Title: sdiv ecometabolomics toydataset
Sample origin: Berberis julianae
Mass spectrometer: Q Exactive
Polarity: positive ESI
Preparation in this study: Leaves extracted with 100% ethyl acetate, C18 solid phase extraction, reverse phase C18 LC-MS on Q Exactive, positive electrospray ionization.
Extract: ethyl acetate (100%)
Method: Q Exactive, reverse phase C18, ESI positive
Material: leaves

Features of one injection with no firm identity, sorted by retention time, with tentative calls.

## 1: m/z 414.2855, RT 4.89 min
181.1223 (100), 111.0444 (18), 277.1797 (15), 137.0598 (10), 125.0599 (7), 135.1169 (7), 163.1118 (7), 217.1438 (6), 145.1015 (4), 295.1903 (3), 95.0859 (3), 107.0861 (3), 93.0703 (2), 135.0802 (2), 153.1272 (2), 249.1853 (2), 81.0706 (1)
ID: Ion formula probably C22H40NO6+. This scan alone may not settle the call.
Peaks: 217.1438 C11H21O4+ (C11H19NO2 lost); 181.1223 C11H17O2+; 163.1118 C11H15O+; 145.1015 C11H13+; 137.0598 C8H9O2+; 135.1169 C10H15+; 125.0599 C7H9O2+; 111.0444 C6H7O2+

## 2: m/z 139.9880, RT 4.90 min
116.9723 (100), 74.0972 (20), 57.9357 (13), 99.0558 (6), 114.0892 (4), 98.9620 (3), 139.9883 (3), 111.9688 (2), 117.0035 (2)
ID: Reads as inorganic or metal-containing ion. This scan alone may not settle the call.

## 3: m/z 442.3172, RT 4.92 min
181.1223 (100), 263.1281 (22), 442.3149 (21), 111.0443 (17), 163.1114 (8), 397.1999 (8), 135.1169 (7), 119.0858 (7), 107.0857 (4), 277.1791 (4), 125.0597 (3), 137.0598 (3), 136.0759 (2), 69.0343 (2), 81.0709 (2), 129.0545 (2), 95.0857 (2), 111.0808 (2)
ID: Ion formula probably C24H44NO6+.
Peaks: 442.3149 C24H44NO6+ precursor; 181.1223 C11H17O2+; 163.1114 C11H15O+; 135.1169 C10H15+; 119.0858 C9H11+; 111.0443 C6H7O2+; 107.0857 C8H11+

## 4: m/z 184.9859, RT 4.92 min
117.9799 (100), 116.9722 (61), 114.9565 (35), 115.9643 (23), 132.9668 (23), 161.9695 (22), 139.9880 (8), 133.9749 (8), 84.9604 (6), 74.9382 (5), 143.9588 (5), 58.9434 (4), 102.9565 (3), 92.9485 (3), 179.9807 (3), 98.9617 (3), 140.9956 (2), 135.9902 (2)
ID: Reads as inorganic or metal-containing ion.

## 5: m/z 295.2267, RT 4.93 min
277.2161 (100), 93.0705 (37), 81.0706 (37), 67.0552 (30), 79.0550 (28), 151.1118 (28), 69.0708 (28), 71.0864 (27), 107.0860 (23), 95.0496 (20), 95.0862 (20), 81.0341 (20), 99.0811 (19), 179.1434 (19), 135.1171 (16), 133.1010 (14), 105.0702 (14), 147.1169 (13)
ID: A weak lead: FA 18:3;O, C18H30O3, [M+H]+.
Peaks: 277.2161 C18H29O2+ (H2O lost); 179.1434 C12H19O+ (C6H12O2 lost); 151.1118 C10H15O+ (C8H16O2 lost); 147.1169 C11H15+ (C7H16O3 lost); 135.1171 C10H15+ (C8H16O3 lost); 133.1010 C10H13+ (C8H18O3 lost); 107.0860 C8H11+ (C10H20O3 lost); 105.0702 C8H9+ (C10H22O3 lost); 99.0811 C6H11O+ (C12H20O2 lost); 95.0862 C7H11+; 95.0496 C6H7O+; 93.0705 C7H9+; 81.0706 C6H9+; 81.0341 C5H5O+; 79.0550 C6H7+; 71.0864 C5H11+; 69.0708 C5H9+; 67.0552 C5H7+

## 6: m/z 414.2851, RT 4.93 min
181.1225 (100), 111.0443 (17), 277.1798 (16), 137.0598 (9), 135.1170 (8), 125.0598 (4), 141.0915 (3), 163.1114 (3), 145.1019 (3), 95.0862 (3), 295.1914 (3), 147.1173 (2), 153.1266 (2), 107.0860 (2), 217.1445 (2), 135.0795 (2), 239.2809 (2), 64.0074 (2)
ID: Ion formula probably C22H40NO6+.
Peaks: 181.1225 C11H17O2+; 137.0598 C8H9O2+; 135.1170 C10H15+; 111.0443 C6H7O2+

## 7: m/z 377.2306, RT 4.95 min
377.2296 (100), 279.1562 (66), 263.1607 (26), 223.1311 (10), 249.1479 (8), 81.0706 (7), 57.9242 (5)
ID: Ion formula probably C20H34NaO5+.
Peaks: 377.2296 C20H34NaO5+ precursor; 279.1562 C14H24NaO4+ (C6H10O lost); 249.1479 C13H22NaO3+ (C7H12O2 lost); 223.1311 C11H20NaO3+ (C9H14O2 lost); 81.0706 C6H9+

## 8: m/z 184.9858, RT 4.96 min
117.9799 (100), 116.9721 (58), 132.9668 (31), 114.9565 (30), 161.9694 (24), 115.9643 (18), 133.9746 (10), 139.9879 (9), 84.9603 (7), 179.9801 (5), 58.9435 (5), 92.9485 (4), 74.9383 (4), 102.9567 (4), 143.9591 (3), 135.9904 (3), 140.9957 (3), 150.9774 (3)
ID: Reads as inorganic or metal-containing ion.

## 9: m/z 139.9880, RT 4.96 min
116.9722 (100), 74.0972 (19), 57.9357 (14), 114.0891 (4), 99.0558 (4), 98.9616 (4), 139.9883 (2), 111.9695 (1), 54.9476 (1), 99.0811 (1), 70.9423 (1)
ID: Reads as inorganic or metal-containing ion. This scan alone may not settle the call.

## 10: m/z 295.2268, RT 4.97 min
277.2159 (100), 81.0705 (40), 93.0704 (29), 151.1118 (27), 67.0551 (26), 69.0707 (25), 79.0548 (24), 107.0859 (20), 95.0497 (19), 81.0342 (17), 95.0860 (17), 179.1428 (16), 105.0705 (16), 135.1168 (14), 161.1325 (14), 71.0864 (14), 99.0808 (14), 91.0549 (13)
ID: A weak lead: FA 18:3;O, C18H30O3, [M+H]+.
Peaks: 277.2159 C18H29O2+ (H2O lost); 179.1428 C12H19O+ (C6H12O2 lost); 161.1325 C12H17+ (C6H14O3 lost); 151.1118 C10H15O+ (C8H16O2 lost); 135.1168 C10H15+ (C8H16O3 lost); 107.0859 C8H11+ (C10H20O3 lost); 105.0705 C8H9+ (C10H22O3 lost); 99.0808 C6H11O+ (C12H20O2 lost); 95.0860 C7H11+; 95.0497 C6H7O+; 93.0704 C7H9+; 91.0549 C7H7+; 81.0705 C6H9+; 81.0342 C5H5O+; 79.0548 C6H7+; 71.0864 C5H11+; 69.0707 C5H9+; 67.0551 C5H7+

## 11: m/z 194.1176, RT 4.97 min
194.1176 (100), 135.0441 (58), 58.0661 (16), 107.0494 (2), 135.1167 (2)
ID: Likely formula C11H16NO2 ([M]+, ion C11H16NO2+).
Peaks: 194.1176 C11H16NO2+ precursor; 135.0441 C8H7O2+ (C3H9N lost); 58.0661 C3H8N+ (C8H8O2 lost)
Ranked candidates for C11H16NO2 [M]+: (4-carboxyphenyl)methyl-trimethylazanium, C[N+](C)(C)Cc1ccc(C(=O)O)cc1 57%; (3-carboxyphenyl)methyl-trimethylazanium, C[N+](C)(C)Cc1cccc(C(=O)O)c1 6%; something else 37%

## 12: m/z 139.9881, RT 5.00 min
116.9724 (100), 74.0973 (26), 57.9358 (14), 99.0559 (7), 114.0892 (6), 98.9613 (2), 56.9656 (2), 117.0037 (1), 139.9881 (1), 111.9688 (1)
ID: Reads as inorganic or metal-containing ion. This scan alone may not settle the call.

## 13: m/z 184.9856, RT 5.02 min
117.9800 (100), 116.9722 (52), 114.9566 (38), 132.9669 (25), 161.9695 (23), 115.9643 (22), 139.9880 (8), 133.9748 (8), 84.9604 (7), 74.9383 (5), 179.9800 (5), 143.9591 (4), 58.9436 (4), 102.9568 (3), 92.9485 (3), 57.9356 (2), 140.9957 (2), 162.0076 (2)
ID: Reads as inorganic or metal-containing ion.

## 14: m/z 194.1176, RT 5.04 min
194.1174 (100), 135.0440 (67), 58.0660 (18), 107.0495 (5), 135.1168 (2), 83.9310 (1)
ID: Likely formula C11H16NO2 ([M]+, ion C11H16NO2+).
Peaks: 194.1174 C11H16NO2+ precursor; 135.0440 C8H7O2+ (C3H9N lost); 107.0495 C7H7O+ (C4H9NO lost); 58.0660 C3H8N+ (C8H8O2 lost)
Ranked candidates for C11H16NO2 [M]+: (4-carboxyphenyl)methyl-trimethylazanium, C[N+](C)(C)Cc1ccc(C(=O)O)cc1 57%; (3-carboxyphenyl)methyl-trimethylazanium, C[N+](C)(C)Cc1cccc(C(=O)O)c1 6%; something else 37%

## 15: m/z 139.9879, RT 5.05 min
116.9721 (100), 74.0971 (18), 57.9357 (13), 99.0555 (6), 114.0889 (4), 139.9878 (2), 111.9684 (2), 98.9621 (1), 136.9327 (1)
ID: Reads as inorganic or metal-containing ion. This scan alone may not settle the call.

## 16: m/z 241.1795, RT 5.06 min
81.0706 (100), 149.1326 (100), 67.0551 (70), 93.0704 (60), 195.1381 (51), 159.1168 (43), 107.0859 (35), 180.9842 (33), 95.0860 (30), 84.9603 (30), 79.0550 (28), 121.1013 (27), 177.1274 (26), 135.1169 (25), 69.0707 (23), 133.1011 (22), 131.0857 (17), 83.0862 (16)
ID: A weak lead: FA 12:2;O ethyl ester, C14H24O3, [M+H]+.
Peaks: 195.1381 C12H19O2+ (C2H6O lost); 177.1274 C12H17O+ (C2H8O2 lost); 159.1168 C12H15+ (C2H10O3 lost); 149.1326 C11H17+ (C3H8O3 lost); 135.1169 C10H15+ (C4H10O3 lost); 131.0857 C10H11+ (C4H14O3 lost); 121.1013 C9H13+ (C5H12O3 lost); 107.0859 C8H11+ (C6H14O3 lost); 95.0860 C7H11+ (C7H14O3 lost); 93.0704 C7H9+ (C7H16O3 lost); 83.0862 C6H11+ (C8H14O3 lost); 81.0706 C6H9+ (C8H16O3 lost); 79.0550 C6H7+ (C8H18O3 lost); 69.0707 C5H9+ (C9H16O3 lost); 67.0551 C5H7+ (C9H18O3 lost)

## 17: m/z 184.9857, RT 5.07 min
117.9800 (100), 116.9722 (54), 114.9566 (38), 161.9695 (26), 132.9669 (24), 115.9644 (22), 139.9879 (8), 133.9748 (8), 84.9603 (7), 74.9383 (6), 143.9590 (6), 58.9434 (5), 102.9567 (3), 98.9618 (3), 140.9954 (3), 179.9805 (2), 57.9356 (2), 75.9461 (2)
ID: Reads as inorganic or metal-containing ion.

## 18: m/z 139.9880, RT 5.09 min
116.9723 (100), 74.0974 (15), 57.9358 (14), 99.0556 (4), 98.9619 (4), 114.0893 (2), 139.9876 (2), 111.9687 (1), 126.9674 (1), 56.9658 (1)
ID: Reads as inorganic or metal-containing ion. This scan alone may not settle the call.

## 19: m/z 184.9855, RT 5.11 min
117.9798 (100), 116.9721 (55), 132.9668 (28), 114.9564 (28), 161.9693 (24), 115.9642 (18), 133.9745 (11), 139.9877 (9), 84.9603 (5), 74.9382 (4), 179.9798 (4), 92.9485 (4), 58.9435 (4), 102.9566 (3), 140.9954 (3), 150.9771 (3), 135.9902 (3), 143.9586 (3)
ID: Reads as inorganic or metal-containing ion.

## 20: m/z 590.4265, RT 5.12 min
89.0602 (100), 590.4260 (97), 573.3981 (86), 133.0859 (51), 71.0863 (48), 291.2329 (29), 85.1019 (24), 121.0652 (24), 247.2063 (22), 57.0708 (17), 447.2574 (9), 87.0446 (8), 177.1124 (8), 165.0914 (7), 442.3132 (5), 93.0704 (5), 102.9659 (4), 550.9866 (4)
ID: Tentatively CCCCCCCCCc1ccc(OCCOCCOCCOCCOCCOCCOCCOCCO)cc1 or a related isomer (C31H56O9, [M+NH4]+). Class: Phenol ethers.
Peaks: 590.4260 C31H60NO9+ precursor; 291.2329 C19H31O2+; 247.2063 C17H27O+; 165.0914 C10H13O2+; 121.0652 C8H9O+; 93.0704 C7H9+; 87.0446 C4H7O2+; 85.1019 C6H13+; 71.0863 C5H11+; 57.0708 C4H9+
Ranked candidates for C31H56O9 [M+NH4]+: CCCCCCCCCc1ccc(OCCOCCOCCOCCOCCOCCOCCOCCO)cc1 42%; CCCCCCC(C)(C)c1ccc(OCCOCCOCCOCCOCCOCCOCCOCCO)cc1 7%; CCC(C)CCC(CC)c1ccc(OCCOCCOCCOCCOCCOCCOCCOCCO)cc1 3%; something else 48%

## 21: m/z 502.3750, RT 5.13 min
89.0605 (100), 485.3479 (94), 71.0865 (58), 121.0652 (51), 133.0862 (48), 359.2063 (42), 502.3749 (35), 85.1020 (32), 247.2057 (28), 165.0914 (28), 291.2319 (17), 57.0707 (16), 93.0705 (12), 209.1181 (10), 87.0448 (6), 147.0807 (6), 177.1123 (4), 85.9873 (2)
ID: Tentatively CCCCCCCCCc1ccc(OCCOCCOCCOCCOCCOCCO)cc1 or a related isomer (C27H48O7, [M+NH4]+). Class: Benzene and substituted derivatives.
Peaks: 502.3749 C27H52NO7+ precursor; 485.3479 C27H49O7+ (NH3 lost); 359.2063 C18H31O7+ (C9H21N lost); 247.2057 C17H27O+; 209.1181 C12H17O3+; 165.0914 C10H13O2+; 147.0807 C10H11O+; 121.0652 C8H9O+; 93.0705 C7H9+; 87.0448 C4H7O2+; 85.1020 C6H13+; 71.0865 C5H11+; 57.0707 C4H9+
Ranked candidates for C27H48O7 [M+NH4]+: CCCCCCC(C)(C)c1ccc(OCCOCCOCCOCCOCCOCCO)cc1 21%; CCCCCCCCCc1ccc(OCCOCCOCCOCCOCCOCCO)cc1 14%; something else 65%

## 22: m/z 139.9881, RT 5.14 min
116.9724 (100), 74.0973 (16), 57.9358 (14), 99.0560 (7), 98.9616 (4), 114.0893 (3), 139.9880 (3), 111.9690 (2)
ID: Reads as inorganic or metal-containing ion. This scan alone may not settle the call.

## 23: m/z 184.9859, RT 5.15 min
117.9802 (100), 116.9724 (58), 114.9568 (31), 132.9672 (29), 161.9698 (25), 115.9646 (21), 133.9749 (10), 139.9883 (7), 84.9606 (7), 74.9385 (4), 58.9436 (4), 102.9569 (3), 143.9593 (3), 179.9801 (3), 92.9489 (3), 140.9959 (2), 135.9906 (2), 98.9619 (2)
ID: Reads as inorganic or metal-containing ion.

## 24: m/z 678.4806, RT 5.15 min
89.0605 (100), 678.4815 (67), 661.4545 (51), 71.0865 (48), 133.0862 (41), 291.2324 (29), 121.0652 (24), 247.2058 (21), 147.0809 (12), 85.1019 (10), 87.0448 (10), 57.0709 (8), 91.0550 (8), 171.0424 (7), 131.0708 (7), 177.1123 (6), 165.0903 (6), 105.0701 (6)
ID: Tentatively CC(C)CCCCCCc1ccc(OCCOCCOCCOCCOCCOCCOCCOCCOCCOCCO)cc1 or a related isomer (C35H64O11, [M+NH4]+). Class: Phenol ethers.
Peaks: 678.4815 C35H68NO11+ precursor; 661.4545 C35H65O11+ (NH3 lost); 291.2324 C19H31O2+; 247.2058 C17H27O+; 177.1123 C8H17O4+; 147.0809 C10H11O+; 133.0862 C6H13O3+; 131.0708 C6H11O3+; 121.0652 C8H9O+; 105.0701 C8H9+; 91.0550 C7H7+; 89.0605 C4H9O2+; 87.0448 C4H7O2+; 85.1019 C6H13+; 71.0865 C5H11+; 57.0709 C4H9+
Ranked candidates for C35H64O11 [M+NH4]+: CCCCCCCCCc1ccc(OCCOCCOCCOCCOCCOCCOCCOCCOCCOCCO)cc1 29%; CCCCCCC(C)(C)c1ccc(OCCOCCOCCOCCOCCOCCOCCOCCOCCOCCO)cc1 14%; CC(C)C(C)CC(C)(C)c1ccc(OCCOCCOCCOCCOCCOCCOCCOCCOCCOCCO)cc1 6%; CC(C)CCCCCCc1ccc(OCCOCCOCCOCCOCCOCCOCCOCCOCCOCCO)cc1 3%; something else 48%

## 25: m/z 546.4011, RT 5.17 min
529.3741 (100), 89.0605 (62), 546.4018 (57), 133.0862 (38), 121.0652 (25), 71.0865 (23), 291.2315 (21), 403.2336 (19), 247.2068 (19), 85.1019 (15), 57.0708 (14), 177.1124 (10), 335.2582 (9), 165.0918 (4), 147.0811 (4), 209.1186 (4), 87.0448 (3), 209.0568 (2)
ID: [M+NH4]+ of C29H52O8; best candidate, uncertain: CCCCCCCCCc1ccc(OCCOCCOCCOCCOCCOCCOCCO)cc1. Class: Phenol ethers.
Peaks: 546.4018 C29H56NO8+ precursor; 529.3741 C29H53O8+ (NH3 lost); 403.2336 C20H35O8+ (C9H21N lost); 291.2315 C19H31O2+; 247.2068 C17H27O+; 165.0918 C10H13O2+; 147.0811 C10H11O+; 121.0652 C8H9O+; 85.1019 C6H13+; 71.0865 C5H11+; 57.0708 C4H9+
Ranked candidates for C29H52O8 [M+NH4]+: CCCCCCCCCc1ccc(OCCOCCOCCOCCOCCOCCOCCO)cc1 55%; CCCCCCC(C)(C)c1ccc(OCCOCCOCCOCCOCCOCCOCCO)cc1 9%; CCC(C)CCC(CC)c1ccc(OCCOCCOCCOCCOCCOCCOCCO)cc1 4%; something else 32%
